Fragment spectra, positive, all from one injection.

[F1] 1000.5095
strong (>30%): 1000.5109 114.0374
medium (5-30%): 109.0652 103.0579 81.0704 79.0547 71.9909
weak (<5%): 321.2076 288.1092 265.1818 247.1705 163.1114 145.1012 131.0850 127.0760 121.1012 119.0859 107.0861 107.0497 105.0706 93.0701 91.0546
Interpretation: Low-mass fragments fit 145.1012 C11H13+, 121.1012 C9H13+, 109.0652 C7H9O+, 93.0701 C7H9+, 91.0546 C7H7+, 81.0704 C6H9+, 79.0547 C6H7+. No formula scored well. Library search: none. tR 8.0 min.

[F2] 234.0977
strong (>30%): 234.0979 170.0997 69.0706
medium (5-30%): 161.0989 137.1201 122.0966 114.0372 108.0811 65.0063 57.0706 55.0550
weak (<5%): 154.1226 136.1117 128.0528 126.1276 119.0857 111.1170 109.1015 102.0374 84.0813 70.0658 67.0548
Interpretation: Likely 1-isothiocyanato-8-methanesulfinyloctane, C[S+]([O-])CCCCCCCCN=C=S (C10H19NOS2, [M+H]+). Estimated probability 0.71. tR 8.1 min.
Candidates for C10H19NOS2 [M+H]+, with the chance of each: 1-isothiocyanato-8-methanesulfinyloctane, C[S+]([O-])CCCCCCCCN=C=S (0.71); something else (0.29)
Fragment ions: 55.0550 C4H7+; 57.0706 C4H9+; 65.0063 CH5OS+; 67.0548 C5H7+; 69.0706 C5H9+; 70.0658 C4H8N+; 84.0813 C5H10N+; 102.0374 C4H8NS+; 108.0811 C7H10N+; 109.1015 C8H13+; 111.1170 C8H15+; 114.0372 C5H8NS+; 119.0857 C9H11+; 122.0966 C8H12N+; 126.1276 C8H16N+; 128.0528 C6H10NS+; 136.1117 C9H14N+; 154.1226 C9H16NO+; 161.0989 C8H17OS+; 170.0997 C9H16NS+; 234.0979 C10H20NOS2+ precursor

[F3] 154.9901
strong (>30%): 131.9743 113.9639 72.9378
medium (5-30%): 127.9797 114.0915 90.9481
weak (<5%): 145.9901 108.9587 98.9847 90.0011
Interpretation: Reads as inorganic or metal-containing ion. Estimated probability 0.80. tR 8.1 min.

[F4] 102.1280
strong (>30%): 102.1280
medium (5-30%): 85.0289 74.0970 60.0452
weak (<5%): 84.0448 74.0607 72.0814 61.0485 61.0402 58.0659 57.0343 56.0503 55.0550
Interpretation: Likely Triethylamine, CCN(CC)CC (C6H15N, [M+H]+). Class: Organonitrogen compounds. Estimated probability 0.80. tR 8.2 min.
Candidates for C6H15N [M+H]+, with the chance of each: Triethylamine, CCN(CC)CC (0.80); something else (0.20)
Fragment ions: 58.0659 C3H8N+; 72.0814 C4H10N+; 74.0970 C4H12N+; 102.1280 C6H16N+ precursor

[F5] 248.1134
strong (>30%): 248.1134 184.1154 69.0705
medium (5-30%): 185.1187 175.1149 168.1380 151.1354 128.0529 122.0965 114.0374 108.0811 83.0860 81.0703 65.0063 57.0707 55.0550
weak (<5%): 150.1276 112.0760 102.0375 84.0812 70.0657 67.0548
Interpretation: Likely 1-isothiocyanato-9-(methylsulfinyl)nonane, C[S+]([O-])CCCCCCCCCN=C=S (C11H21NOS2, [M+H]+). Class: Sulfoxides. Estimated probability 0.74. tR 8.2 min.
Candidates for C11H21NOS2 [M+H]+, with the chance of each: 1-isothiocyanato-9-(methylsulfinyl)nonane, C[S+]([O-])CCCCCCCCCN=C=S (0.74); something else (0.26)
Fragment ions: 55.0550 C4H7+; 57.0707 C4H9+; 65.0063 CH5OS+; 67.0548 C5H7+; 69.0705 C5H9+; 70.0657 C4H8N+; 81.0703 C6H9+; 83.0860 C6H11+; 84.0812 C5H10N+; 102.0375 C4H8NS+; 108.0811 C7H10N+; 112.0760 C6H10NO+; 114.0374 C5H8NS+; 122.0965 C8H12N+; 128.0529 C6H10NS+; 150.1276 C10H16N+; 168.1380 C10H18NO+; 175.1149 C9H19OS+; 184.1154 C10H18NS+; 248.1134 C11H22NOS2+ precursor

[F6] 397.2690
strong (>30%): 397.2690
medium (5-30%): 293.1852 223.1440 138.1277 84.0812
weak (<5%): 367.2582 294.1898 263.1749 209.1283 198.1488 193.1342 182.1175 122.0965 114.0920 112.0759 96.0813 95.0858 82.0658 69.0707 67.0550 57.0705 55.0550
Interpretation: C21H37N2O5+; most likely C21H36N2O5 as [M+H]+. No structure assigned. Estimated probability 0.71. tR 8.2 min.
Fragment ions: 55.0550 C4H7+; 57.0705 C4H9+; 67.0550 C5H7+; 69.0707 C5H9+; 82.0658 C5H8N+; 84.0812 C5H10N+; 95.0858 C7H11+; 96.0813 C6H10N+; 112.0759 C6H10NO+; 114.0920 C6H12NO+; 122.0965 C8H12N+; 138.1277 C9H16N+; 182.1175 C10H16NO2+; 193.1342 C11H17N2O+; 198.1488 C11H20NO2+; 209.1283 C11H17N2O2+; 223.1440 C12H19N2O2+; 397.2690 C21H37N2O5+ precursor

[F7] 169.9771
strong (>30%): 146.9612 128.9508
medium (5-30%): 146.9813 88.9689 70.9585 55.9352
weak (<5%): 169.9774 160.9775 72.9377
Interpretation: Reads as inorganic or metal-containing ion. Estimated probability 0.80. tR 8.2 min.

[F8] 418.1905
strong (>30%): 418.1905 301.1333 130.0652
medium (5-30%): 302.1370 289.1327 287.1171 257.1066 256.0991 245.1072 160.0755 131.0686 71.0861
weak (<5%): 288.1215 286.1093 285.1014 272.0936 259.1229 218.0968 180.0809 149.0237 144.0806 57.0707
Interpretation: Low-mass fragments fit 160.0755 C10H10NO+, 130.0652 C9H8N+, 71.0861 C5H11+. Commonly read as 130.0652 (indole methylene), though other structures fit. No formula scored well. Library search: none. tR 8.2 min.

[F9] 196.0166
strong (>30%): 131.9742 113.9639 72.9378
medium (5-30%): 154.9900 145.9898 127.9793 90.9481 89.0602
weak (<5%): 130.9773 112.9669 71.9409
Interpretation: Reads as inorganic or metal-containing ion. Estimated probability 0.80. tR 8.2 min.

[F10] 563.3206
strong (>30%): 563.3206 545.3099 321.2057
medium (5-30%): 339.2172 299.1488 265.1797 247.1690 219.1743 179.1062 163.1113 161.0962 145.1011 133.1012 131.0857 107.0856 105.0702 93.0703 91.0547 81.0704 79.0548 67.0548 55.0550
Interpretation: Tentative composition C31H47O9+. Estimated probability 0.69. tR 8.2 min.
Fragment ions: 55.0550 C4H7+; 67.0548 C5H7+; 79.0548 C6H7+; 81.0704 C6H9+; 91.0547 C7H7+; 93.0703 C7H9+; 105.0702 C8H9+; 107.0856 C8H11+; 131.0857 C10H11+; 133.1012 C10H13+; 145.1011 C11H13+; 161.0962 C11H13O+; 163.1113 C11H15O+; 179.1062 C11H15O2+; 219.1743 C15H23O+; 247.1690 C16H23O2+; 265.1797 C16H25O3+; 299.1488 C15H23O6+; 321.2057 C19H29O4+; 339.2172 C19H31O5+; 563.3206 C31H47O9+ precursor

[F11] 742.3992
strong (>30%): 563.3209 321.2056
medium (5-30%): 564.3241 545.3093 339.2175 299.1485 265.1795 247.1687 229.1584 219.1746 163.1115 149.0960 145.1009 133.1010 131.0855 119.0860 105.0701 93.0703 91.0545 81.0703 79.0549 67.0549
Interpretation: Tentative composition C37H60NO14+. Estimated probability 0.70. tR 8.2 min.
Fragment ions: 67.0549 C5H7+; 79.0549 C6H7+; 81.0703 C6H9+; 91.0545 C7H7+; 93.0703 C7H9+; 105.0701 C8H9+; 119.0860 C9H11+; 131.0855 C10H11+; 133.1010 C10H13+; 145.1009 C11H13+; 149.0960 C10H13O+; 163.1115 C11H15O+; 219.1746 C15H23O+; 229.1584 C16H21O+; 265.1795 C16H25O3+; 299.1485 C15H23O6+; 321.2056 C19H29O4+; 339.2175 C19H31O5+; 563.3209 C31H47O9+

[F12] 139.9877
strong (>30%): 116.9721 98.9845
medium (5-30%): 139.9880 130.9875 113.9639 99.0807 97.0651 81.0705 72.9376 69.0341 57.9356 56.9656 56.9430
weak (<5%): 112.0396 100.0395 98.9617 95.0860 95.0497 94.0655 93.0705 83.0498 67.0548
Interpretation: No formula scored well. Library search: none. tR 8.3 min.

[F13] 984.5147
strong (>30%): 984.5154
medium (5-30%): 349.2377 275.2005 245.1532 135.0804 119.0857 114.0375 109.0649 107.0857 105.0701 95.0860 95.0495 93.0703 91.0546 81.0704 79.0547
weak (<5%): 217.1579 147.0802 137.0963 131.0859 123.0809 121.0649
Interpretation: Low-mass fragments fit 147.0802 C10H11O+, 137.0963 C9H13O+, 135.0804 C9H11O+, 131.0859 C10H11+, 123.0809 C8H11O+, 121.0649 C8H9O+, 119.0857 C9H11+, 109.0649 C7H9O+, 107.0857 C8H11+, 105.0701 C8H9+, 95.0860 C7H11+, 95.0495 C6H7O+, 93.0703 C7H9+, 91.0546 C7H7+, 81.0704 C6H9+, 79.0547 C6H7+. Commonly read as 91.0546 (benzyl or tropylium), though other structures fit. No formula scored well. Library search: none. tR 8.3 min.

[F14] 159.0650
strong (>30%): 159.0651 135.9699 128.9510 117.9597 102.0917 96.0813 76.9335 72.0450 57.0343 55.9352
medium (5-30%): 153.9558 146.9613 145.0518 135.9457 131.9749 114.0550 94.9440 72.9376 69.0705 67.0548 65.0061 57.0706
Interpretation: Tentative composition C7H11O4+. A better scan would help confirm this. Much of the strong signal is not assigned to this ion. tR 8.3 min.

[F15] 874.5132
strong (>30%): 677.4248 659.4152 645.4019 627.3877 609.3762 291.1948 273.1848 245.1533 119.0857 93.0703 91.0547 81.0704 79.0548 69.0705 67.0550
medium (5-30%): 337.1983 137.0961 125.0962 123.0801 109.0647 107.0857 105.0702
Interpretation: Tentative composition C44H76NO16+. Estimated probability 0.70. tR 8.3 min.
Fragment ions: 67.0550 C5H7+; 69.0705 C5H9+; 79.0548 C6H7+; 81.0704 C6H9+; 91.0547 C7H7+; 93.0703 C7H9+; 105.0702 C8H9+; 107.0857 C8H11+; 109.0647 C7H9O+; 119.0857 C9H11+; 123.0801 C8H11O+; 125.0962 C8H13O+; 137.0961 C9H13O+; 245.1533 C16H21O2+; 273.1848 C18H25O2+

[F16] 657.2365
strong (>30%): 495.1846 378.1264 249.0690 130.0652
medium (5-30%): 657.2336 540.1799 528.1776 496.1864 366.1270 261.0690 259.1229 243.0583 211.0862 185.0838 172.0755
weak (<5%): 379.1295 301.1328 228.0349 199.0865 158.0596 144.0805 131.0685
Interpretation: Precursor loses C6H10O5 to 495.1846. Low-mass fragments fit 130.0652 C9H8N+. Commonly read as 130.0652 (indole methylene), though other structures fit. No formula scored well. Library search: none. tR 8.4 min.

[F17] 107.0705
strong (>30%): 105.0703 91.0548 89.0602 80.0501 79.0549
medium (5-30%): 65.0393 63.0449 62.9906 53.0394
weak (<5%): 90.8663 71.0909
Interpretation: Composition C4H11O3+; not identified further. tR 8.4 min.

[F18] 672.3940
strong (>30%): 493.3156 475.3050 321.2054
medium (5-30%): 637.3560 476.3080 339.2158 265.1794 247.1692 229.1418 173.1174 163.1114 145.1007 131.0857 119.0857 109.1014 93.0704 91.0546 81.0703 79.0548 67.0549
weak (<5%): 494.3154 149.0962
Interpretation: Tentative composition C34H58NO12+. Estimated probability 0.56. tR 8.4 min.
Fragment ions: 67.0549 C5H7+; 79.0548 C6H7+; 81.0703 C6H9+; 91.0546 C7H7+; 93.0704 C7H9+; 109.1014 C8H13+; 119.0857 C9H11+; 131.0857 C10H11+; 145.1007 C11H13+; 149.0962 C10H13O+; 163.1114 C11H15O+; 173.1174 C9H17O3+; 247.1692 C16H23O2+; 265.1794 C16H25O3+; 475.3050 C28H43O6+; 493.3156 C28H45O7+

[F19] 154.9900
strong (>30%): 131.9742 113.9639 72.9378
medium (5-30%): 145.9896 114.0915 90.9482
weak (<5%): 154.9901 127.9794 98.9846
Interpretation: Reads as inorganic or metal-containing ion. Estimated probability 0.80. tR 8.5 min.

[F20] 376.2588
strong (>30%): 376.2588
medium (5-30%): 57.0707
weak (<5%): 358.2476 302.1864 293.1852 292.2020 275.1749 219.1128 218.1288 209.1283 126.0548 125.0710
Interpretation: Likely CC(C)(C)C(=O)Nc1cc(NC(=O)C(C)(C)C)cc(NC(=O)C(C)(C)C)c1 (C21H33N3O3, [M+H]+). Class: Benzene and substituted derivatives. Estimated probability 0.75. tR 8.5 min.
Candidates for C21H33N3O3 [M+H]+, with the chance of each: CC(C)(C)C(=O)Nc1cc(NC(=O)C(C)(C)C)cc(NC(=O)C(C)(C)C)c1 (0.75); something else (0.25)
Fragment ions: 57.0707 C4H9+; 125.0710 C6H9N2O+; 126.0548 C6H8NO2+; 209.1283 C11H17N2O2+; 218.1288 C12H16N3O+; 219.1128 C12H15N2O2+; 292.2020 C16H26N3O2+; 302.1864 C17H24N3O2+; 376.2588 C21H34N3O3+ precursor

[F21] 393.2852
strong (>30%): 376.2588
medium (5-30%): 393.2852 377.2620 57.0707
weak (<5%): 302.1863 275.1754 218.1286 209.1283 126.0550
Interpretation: Composition C21H37N4O3+; not identified further. tR 8.5 min.

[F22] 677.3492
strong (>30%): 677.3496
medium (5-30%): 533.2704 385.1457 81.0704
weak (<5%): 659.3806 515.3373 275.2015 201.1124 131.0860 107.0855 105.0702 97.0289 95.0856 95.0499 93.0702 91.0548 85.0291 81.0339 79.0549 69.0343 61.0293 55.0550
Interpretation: Low-mass fragments fit 131.0860 C10H11+, 107.0855 C8H11+, 105.0702 C8H9+, 97.0289 C5H5O2+, 95.0856 C7H11+, 93.0702 C7H9+, 91.0548 C7H7+, 81.0704 C6H9+, 81.0339 C5H5O+. No formula scored well. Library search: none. tR 8.7 min.

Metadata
Run type: pooled QC
Dataset: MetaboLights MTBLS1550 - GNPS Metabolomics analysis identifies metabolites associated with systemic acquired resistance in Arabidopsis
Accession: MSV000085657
